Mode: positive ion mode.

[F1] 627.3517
(70.0660 865) [C4H8N+] | (86.0972 50) [C5H12N+] | (120.0814 59) [C8H10N+] | (127.0871 157) [C6H11N2O+] | (132.1022 17) | (155.0818 413) [C7H11N2O2+] | (183.1495 68) [C10H19N2O+] | (217.1340 190) [C13H17N2O+] | (229.1552 893) [C11H21N2O3+] | (240.1713 26) | (245.1289 124) [C14H17N2O2+] | (252.1347 48) [C12H18N3O3+] | (268.1659 15) | (270.1456 40) | (286.1767 259) [C13H24N3O4+] | (337.2244 51) [C17H29N4O3+] | (342.1817 14) | (365.2190 29) | (371.2090 17) | (383.2297 1000) [C18H31N4O5+] | (399.2032 50) [C21H27N4O4+] | (530.2979 42) [C27H40N5O6+ (loss of C5H7NO)] | (609.3391 15) | (627.3520 208) [precursor]
ID: [M+H]+ of C32H46N6O7; a weak lead is Isoleucine, L-prolyl-phenylalanyl-prolylglycyl-prolyl-, CCC(C)C(NC(=O)C1CCCN1C(=O)CNC(=O)C1CCCN1C(=O)C(Cc1ccccc1)NC(=O)C1CCCN1)C(=O)O or something close to it. It comes off at 537 s.
Possible structures for C32H46N6O7 [M+H]+ (probability): Isoleucine, L-prolyl-phenylalanyl-prolylglycyl-prolyl-, CCC(C)C(NC(=O)C1CCCN1C(=O)CNC(=O)C1CCCN1C(=O)C(Cc1ccccc1)NC(=O)C1CCCN1)C(=O)O, p=54%; CC(C)CC(NC(=O)C1CCCN1C(=O)CNC(=O)C1CCCN1C(=O)C(Cc1ccccc1)NC(=O)C1CCCN1)C(=O)O (in silico), p=3%; not listed, p=43%

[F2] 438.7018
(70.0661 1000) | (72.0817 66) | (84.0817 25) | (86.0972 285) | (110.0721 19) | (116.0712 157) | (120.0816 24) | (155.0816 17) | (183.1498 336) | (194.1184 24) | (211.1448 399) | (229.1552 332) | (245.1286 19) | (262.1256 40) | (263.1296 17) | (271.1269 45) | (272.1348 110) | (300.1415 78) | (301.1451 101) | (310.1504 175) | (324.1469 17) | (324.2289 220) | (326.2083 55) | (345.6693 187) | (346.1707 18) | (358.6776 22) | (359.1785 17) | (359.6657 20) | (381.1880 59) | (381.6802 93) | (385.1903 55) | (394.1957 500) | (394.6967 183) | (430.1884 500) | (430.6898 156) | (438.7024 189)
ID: Fragments with one fitting formula: 116.0712 C5H10NO2+, 86.0972 C5H12N+. Possible markers: 86.0972 (leucine or isoleucine immonium). It comes off at 533 s.

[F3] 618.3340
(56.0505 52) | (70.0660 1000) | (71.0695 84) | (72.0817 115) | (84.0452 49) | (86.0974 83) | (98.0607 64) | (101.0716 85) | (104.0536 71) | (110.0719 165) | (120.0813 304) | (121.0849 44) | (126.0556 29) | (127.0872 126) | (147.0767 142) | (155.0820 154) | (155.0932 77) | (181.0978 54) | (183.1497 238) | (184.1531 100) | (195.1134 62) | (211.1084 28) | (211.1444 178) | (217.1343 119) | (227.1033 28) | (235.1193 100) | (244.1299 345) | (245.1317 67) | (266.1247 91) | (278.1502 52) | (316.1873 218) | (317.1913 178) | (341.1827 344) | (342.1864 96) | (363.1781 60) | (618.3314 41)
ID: C30H45N6O8+; most likely C30H44N6O8 as [M+H]+. No structure assigned. The selected precursor is its M+1 isotope peak. It comes off at 537 s.

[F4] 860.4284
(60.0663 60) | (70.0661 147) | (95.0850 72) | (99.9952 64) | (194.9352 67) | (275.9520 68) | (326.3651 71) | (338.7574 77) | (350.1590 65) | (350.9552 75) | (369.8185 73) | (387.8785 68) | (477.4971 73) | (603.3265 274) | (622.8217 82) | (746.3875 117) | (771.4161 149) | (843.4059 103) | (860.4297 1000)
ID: Ion formula probably C41H59N9NaO10+. This ion alone may not settle the call. It comes off at 531 s.

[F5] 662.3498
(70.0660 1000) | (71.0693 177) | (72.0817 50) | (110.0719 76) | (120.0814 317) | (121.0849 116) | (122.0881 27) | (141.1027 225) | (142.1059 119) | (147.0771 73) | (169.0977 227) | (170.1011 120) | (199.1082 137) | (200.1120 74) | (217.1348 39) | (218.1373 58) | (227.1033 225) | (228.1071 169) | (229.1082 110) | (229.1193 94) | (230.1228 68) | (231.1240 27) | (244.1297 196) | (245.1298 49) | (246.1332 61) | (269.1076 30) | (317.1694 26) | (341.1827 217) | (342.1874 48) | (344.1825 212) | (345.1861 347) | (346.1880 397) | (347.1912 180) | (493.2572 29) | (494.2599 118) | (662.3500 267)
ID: Fragments with one fitting formula: 169.0977 C8H13N2O2+, 147.0771 C5H11N2O3+, 141.1027 C7H13N2O+, 120.0814 C8H10N+, 110.0719 C5H8N3+. Possible markers: 120.0814 (phenylalanine immonium). It comes off at 535 s.

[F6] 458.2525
(60.0565 48) | (70.0660 714) [C4H8N+] | (72.0816 39) | (84.0816 32) | (86.0971 102) [C5H12N+] | (110.0719 33) | (112.0876 264) [C5H10N3+] | (115.0873 53) [C5H11N2O+] | (116.0711 79) [C5H10NO2+] | (120.0814 37) | (127.0870 74) [C6H11N2O+] | (129.1027 33) | (130.0503 11) | (136.0760 12) | (140.0821 69) [C6H10N3O+] | (147.0771 10) | (154.0979 49) [C7H12N3O+] | (155.0819 132) [C7H11N2O2+] | (157.1089 182) [C6H13N4O+] | (169.1088 270) [C7H13N4O+] | (186.1354 14) | (197.1039 256) [C8H13N4O2+] | (214.1307 39) | (217.1343 68) [C13H17N2O+] | (229.1553 17) | (266.1621 13) | (274.1556 14) | (293.1721 12) | (311.1837 49) [C13H23N6O3+] | (413.2310 116) [C21H29N6O3+ (loss of CH3NO)] | (430.2574 1000) [C21H32N7O3+ (loss of CO)] | (458.2523 899) [precursor]
ID: Ion formula probably C22H32N7O4+. Likely class: Carboxylic acids and derivatives. It comes off at 535 s.
Possible structures for C22H31N7O4 [M+H]+ (probability): N=C(N)NCCCC1NC(=O)CNC(=O)C2CCCN2C(=O)C(Cc2ccccc2)NC1=O (in silico), p=8%; N=C(N)NCCCC1NC(=O)C(Cc2ccccc2)NC(=O)C2CCCN2C(=O)CNC1=O (in silico), p=4%; not listed, p=88%

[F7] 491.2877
(56.0504 25) | (70.0660 796) [C4H8N+] | (72.0816 44) [C4H10N+] | (86.0972 29) | (104.0535 211) | (116.0712 136) [C5H10NO2+] | (120.0813 245) [C8H10N+] | (136.0761 146) [C8H10NO+] | (181.0979 41) [C9H13N2O2+] | (183.1500 22) | (201.1063 102) | (217.1342 122) [C13H17N2O+] | (229.1012 87) [C18H13+] | (229.1553 1000) [C11H21N2O3+] | (235.1447 95) [C13H19N2O2+] | (245.1291 108) [C14H17N2O2+] | (263.1397 179) [C14H19N2O3+] | (328.1665 33) | (344.1822 14) | (358.1586 19) | (360.1925 53) [C19H26N3O4+] | (376.1698 312)
ID: C25H39N4O6+; most likely C25H38N4O6 as [M+H]+. No structure assigned. It comes off at 532 s.

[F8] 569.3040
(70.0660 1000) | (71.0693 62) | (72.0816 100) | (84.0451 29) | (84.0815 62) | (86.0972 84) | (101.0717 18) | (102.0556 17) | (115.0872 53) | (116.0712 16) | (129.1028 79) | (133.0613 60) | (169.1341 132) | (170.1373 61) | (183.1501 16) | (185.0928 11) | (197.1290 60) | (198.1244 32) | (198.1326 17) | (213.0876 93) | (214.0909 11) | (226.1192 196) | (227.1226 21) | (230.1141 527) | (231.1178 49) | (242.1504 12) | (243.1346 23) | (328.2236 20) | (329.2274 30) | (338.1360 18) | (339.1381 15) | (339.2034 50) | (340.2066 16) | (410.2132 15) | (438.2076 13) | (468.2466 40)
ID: Ion formula probably C26H42N5O9+. The selected precursor is its M+1 isotope peak. It comes off at 537 s.

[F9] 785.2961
(70.0661 213) [C4H8N+] | (74.0609 37) | (86.0972 527) [C5H12N+] | (87.0560 48) [C3H7N2O+] | (120.0814 772) [C8H10N+] | (122.0276 41) [C3H8NO2S+] | (146.0971 49) [C10H12N+] | (155.1183 202) [C8H15N2O+] | (157.0614 38) | (177.9993 40) | (183.1131 251) [C9H15N2O2+] | (195.0263 45) | (200.1400 1000) [C9H18N3O2+] | (203.1186 37) | (221.1291 234) | (222.0876 102) [C10H12N3O3+] | (228.1355 269) [C10H18N3O3+] | (240.0979 95) [C10H14N3O4+] | (245.1283 46) | (249.1244 117) | (262.1196 68) [C13H16N3O3+] | (267.0802 62) | (269.0967 273) | (279.1460 60) | (280.1299 57) [C13H18N3O4+] | (297.1555 104) | (301.0688 45) | (306.0592 40) | (318.1460 129) | (329.1282 221) | (393.0914 58) | (522.1473 55) | (540.1586 161) | (558.1700 200) | (597.2138 39) | (785.2969 53) [precursor]
ID: C32H49N8O11S2+; most likely C32H48N8O11S2 as [M+H]+. No structure assigned. It comes off at 535 s.

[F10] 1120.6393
(84.0452 34) | (86.0971 223) [C5H12N+] | (97.9956 22) | (98.0606 46) [C5H8NO+] | (101.0715 49) [C4H9N2O+] | (115.0872 51) [C5H11N2O+] | (126.0554 99) [C6H8NO2+] | (147.0768 125) [C5H11N2O3+] | (149.8858 24) | (154.1591 43) [C10H20N+] | (167.1185 27) | (175.9840 25) | (183.1496 140) [C10H19N2O+] | (192.8392 22) | (195.1135 56) [C10H15N2O2+] | (211.1445 147) [C11H19N2O2+] | (226.1193 357) [C10H16N3O3+] | (226.7782 27) | (230.1147 31) | (243.1094 33) | (248.1250 168) [C9H18N3O5+] | (308.1973 99) [C16H26N3O3+] | (312.1672 46) | (312.1919 99) | (321.1927 35) | (329.8552 25) | (340.1622 297) | (365.2186 35) | (408.2253 45) | (425.2515 105) | (453.2476 263) | (458.2617 120) | (538.3365 93) | (555.3151 1000) | (566.3300 154) | (1120.6390 461) [precursor]
ID: Ion formula probably C51H86N13O15+. This ion alone may not settle the call. It comes off at 534 s.

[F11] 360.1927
(70.0660 1000) [C4H8N+] | (72.0816 89) [C4H10N+] | (86.0973 26) | (95.0612 16) | (98.0606 45) [C5H8NO+] | (110.0230 10) | (116.0712 52) [C5H10NO2+] | (120.0812 77) [C8H10N+] | (122.0720 177) [C6H8N3+] | (126.0555 53) [C6H8NO2+] | (170.9092 13) | (203.1220 12) | (213.1235 19) | (217.1340 60) [C13H17N2O+] | (219.1137 12) | (235.1559 153) | (239.0280 26) | (241.0430 17) | (244.1301 13) | (245.1287 20) | (262.2121 12) | (263.1395 532) [C14H19N2O3+ (loss of C5H7NO)] | (263.1515 151) | (271.1700 14) | (297.8946 12) | (299.1881 13) | (314.0603 15) | (325.1769 14) | (342.0547 17) | (360.1926 322) [precursor]
ID: [M+H]+ of C19H25N3O4; a weak lead is Pro-Pro-Phe, O=C(O)C(Cc1ccccc1)NC(=O)C1CCCN1C(=O)C1CCCN1 or something close to it. It comes off at 532 s.
Possible structures for C19H25N3O4 [M+H]+ (probability): Pro-Pro-Phe, O=C(O)C(Cc1ccccc1)NC(=O)C1CCCN1C(=O)C1CCCN1, p=41%; not listed, p=59%

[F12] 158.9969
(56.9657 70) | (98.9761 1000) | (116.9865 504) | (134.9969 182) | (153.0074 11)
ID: Likely inorganic or metal-containing ion. It comes off at 538 s.

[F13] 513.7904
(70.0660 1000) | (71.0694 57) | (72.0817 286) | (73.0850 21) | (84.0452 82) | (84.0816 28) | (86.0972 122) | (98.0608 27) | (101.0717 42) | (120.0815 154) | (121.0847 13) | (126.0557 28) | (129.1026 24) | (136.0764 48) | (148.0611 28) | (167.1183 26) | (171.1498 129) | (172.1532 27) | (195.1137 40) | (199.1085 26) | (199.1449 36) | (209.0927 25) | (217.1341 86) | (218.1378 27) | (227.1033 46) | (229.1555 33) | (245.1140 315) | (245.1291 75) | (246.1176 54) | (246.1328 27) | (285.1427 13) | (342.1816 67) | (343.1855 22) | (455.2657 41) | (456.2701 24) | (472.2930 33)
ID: Fragments with one fitting formula: 171.1498 C9H19N2O+, 120.0815 C8H10N+, 86.0972 C5H12N+. Possible markers: 120.0815 (phenylalanine immonium). It comes off at 538 s.

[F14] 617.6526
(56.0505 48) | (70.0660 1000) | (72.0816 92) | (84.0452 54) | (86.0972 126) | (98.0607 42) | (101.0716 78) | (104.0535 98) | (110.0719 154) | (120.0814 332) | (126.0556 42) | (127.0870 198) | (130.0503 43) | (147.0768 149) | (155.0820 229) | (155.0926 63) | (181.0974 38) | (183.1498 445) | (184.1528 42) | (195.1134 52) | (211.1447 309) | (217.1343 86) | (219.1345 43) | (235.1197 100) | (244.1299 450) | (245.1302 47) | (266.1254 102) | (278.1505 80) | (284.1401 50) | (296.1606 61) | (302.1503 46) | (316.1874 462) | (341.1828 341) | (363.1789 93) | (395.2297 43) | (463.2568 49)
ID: Fragments with one fitting formula: 155.0820 C7H11N2O2+, 147.0768 C5H11N2O3+, 127.0870 C6H11N2O+, 120.0814 C8H10N+, 110.0719 C5H8N3+, 101.0716 C4H9N2O+, 86.0972 C5H12N+. Possible markers: 120.0814 (phenylalanine immonium), 110.0719 (histidine immonium). It comes off at 538 s.

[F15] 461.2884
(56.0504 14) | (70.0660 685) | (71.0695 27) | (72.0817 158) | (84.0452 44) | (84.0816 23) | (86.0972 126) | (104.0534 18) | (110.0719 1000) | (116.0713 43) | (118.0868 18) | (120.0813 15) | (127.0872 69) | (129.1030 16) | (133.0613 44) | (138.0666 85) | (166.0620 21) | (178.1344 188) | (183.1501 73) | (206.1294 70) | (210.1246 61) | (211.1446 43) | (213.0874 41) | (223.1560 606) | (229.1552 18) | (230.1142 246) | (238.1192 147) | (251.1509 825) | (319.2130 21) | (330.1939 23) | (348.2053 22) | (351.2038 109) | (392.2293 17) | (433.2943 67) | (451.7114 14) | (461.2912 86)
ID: Fragments with one fitting formula: 138.0666 C6H8N3O+, 127.0872 C6H11N2O+, 110.0719 C5H8N3+, 86.0972 C5H12N+. Possible markers: 110.0719 (histidine immonium). It comes off at 532 s.

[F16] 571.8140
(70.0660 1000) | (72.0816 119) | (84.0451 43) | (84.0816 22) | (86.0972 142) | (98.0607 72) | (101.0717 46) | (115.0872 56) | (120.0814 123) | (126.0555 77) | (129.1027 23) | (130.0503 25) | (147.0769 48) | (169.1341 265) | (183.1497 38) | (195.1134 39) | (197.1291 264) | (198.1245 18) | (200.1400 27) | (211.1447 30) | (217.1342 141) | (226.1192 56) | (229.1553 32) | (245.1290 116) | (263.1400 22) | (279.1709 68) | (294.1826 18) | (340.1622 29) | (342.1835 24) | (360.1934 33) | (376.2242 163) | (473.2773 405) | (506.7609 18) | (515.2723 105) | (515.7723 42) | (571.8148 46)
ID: Fragments with one fitting formula: 169.1341 C9H17N2O+, 126.0555 C6H8NO2+, 120.0814 C8H10N+, 115.0872 C5H11N2O+, 98.0607 C5H8NO+, 86.0972 C5H12N+. It comes off at 537 s.

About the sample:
Source: Pseudomonas fluorescens
Mass spectrometer: Q Exactive
Preparation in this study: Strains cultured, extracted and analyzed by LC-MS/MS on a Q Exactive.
This injection: strain: XD-MeHg-B2
Study: Tiny Earth JGI strains Batch 1
